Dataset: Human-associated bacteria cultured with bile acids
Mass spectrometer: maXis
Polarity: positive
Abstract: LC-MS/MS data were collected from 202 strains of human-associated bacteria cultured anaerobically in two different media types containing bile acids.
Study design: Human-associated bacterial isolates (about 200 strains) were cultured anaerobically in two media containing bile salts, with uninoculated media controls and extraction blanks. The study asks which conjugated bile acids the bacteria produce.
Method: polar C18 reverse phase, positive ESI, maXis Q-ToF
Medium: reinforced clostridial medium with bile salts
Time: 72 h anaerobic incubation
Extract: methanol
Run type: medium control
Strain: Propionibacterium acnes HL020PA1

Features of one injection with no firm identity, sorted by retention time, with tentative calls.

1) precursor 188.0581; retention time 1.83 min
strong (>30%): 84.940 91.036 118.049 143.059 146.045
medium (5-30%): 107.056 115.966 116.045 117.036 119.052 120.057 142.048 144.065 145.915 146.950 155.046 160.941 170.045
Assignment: No confident match or formula.

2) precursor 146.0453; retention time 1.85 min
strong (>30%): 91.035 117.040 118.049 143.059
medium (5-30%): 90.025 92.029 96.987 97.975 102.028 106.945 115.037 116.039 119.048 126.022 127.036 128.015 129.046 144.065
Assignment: No annotation.

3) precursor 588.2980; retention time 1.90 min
strong (>30%): 187.094 202.070 [C8H12NO5+] 285.113 303.123
medium (5-30%): 157.043 174.072 198.075 [C9H12NO4+] 257.117 [C16H17O3+] 259.094 268.083 275.128 286.112 [C9H20NO9+] 304.124 358.166 374.200 384.184 402.195 [C11H28N7O9+] 586.321
Assignment: Ion formula probably C24H42N7O10+. A better scan would help confirm this. Confidence 0.76.

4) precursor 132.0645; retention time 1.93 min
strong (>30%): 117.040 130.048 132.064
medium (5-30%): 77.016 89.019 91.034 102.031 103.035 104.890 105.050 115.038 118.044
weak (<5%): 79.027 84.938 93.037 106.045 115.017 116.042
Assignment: Losses from the precursor: NH3 to 115.038. Low-mass fragments fit 115.038 C5H7O3+.

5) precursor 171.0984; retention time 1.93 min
strong (>30%): 115.037 [C3H8NaO3+ (C4H8 lost)] 142.050
medium (5-30%): 98.079 114.973 116.039 131.953 141.042 169.061
weak (<5%): 80.028 84.940 86.935 90.876 94.977 128.047 143.056
Assignment: C7H16NaO3+; most likely C7H16O3 as [M+Na]+. No structure assigned. Confidence 0.70.
Possible structures for C7H16O3 [M+Na]+ (probability): 3-[(2-methylpropan-2-yl)oxy]propane-1,2-diol, CC(C)(C)OCC(O)CO 0.29 | 2-[(2-methylpropan-2-yl)oxy]propane-1,3-diol, CC(C)(C)OC(CO)CO 0.06 | not listed 0.65

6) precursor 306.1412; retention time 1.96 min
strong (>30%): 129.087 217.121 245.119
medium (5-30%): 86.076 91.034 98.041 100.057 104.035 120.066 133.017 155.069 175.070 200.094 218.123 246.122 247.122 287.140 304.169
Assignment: Low-mass fragments fit 120.066 C4H10NO3+, 104.035 C3H6NO3+.

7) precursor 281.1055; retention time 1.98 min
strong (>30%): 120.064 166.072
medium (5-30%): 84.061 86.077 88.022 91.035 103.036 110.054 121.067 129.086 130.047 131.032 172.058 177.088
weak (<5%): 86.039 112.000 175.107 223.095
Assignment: Probably not a sample metabolite as such: magnesium adduct ion, MgC11H19N3O2S+. Confidence 0.56.

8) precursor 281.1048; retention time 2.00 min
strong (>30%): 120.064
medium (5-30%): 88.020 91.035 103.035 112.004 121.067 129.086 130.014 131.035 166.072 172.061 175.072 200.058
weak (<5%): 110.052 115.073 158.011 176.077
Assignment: Probably not a sample metabolite as such: magnesium adduct ion, MgC11H19N3O2S+. Confidence 0.56.

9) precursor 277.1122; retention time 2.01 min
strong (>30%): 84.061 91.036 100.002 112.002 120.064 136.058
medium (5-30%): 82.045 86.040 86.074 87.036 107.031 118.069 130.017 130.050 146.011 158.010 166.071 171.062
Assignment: Low-mass fragments fit 112.002 C4H2NO3+, 100.002 C3H2NO3+.

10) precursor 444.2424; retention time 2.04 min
strong (>30%): 86.076 147.059 230.102 [C10H16NO5+] 244.119
medium (5-30%): 127.068 129.085 130.034 130.074 133.044 146.048 148.067 173.113 185.151 213.075 214.082 [C8H12N3O4+] 227.092 231.107 245.122
Assignment: Ion formula probably C19H34N5O7+. A better scan would help confirm this. Confidence 0.74.

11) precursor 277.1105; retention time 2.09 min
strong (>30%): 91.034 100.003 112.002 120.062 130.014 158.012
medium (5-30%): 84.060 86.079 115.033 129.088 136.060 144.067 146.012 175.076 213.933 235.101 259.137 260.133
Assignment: No annotation.

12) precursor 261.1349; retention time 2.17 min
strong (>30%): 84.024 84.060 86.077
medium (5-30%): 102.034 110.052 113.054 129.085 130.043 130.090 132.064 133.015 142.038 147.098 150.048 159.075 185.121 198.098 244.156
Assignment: Low-mass fragments fit 102.034 C7H4N+.

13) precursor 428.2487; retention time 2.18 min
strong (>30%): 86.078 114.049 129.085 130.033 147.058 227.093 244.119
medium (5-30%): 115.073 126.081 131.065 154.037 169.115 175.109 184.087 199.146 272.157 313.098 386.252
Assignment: Ion formula probably C19H34N5O6+. A better scan would help confirm this.

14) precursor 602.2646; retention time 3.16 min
strong (>30%): 217.122 [C14H17O2+]
medium (5-30%): 84.061 86.075 116.055 120.062 136.060 [C4H10NO4+] 159.095 [C7H15N2S+] 167.067 [C4H11N2O5+] 218.125 233.147 245.117 [C15H17O3+] 257.080 263.124 [C10H19N2O6+] 289.148 340.125 [C13H18N5O6+] 341.124 [C17H17N4O4+] 360.184 543.805
Assignment: C29H40N5O7S+; most likely C29H39N5O7S as [M+H]+. No structure assigned. A better scan would help confirm this. Confidence 0.90.
Possible structures for C29H39N5O7S [M+H]+ (probability): CSCCC(NC(=O)C1CCC(=O)N1)C(=O)N1CCCC1C(=O)NC(Cc1ccccc1)C(=O)N1CCCC1C(=O)O (in silico) 0.20 | not listed 0.80

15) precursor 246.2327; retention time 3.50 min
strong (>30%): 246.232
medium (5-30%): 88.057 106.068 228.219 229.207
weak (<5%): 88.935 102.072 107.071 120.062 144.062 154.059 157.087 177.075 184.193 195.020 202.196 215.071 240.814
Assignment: Losses from the precursor: NH3 to 229.207.
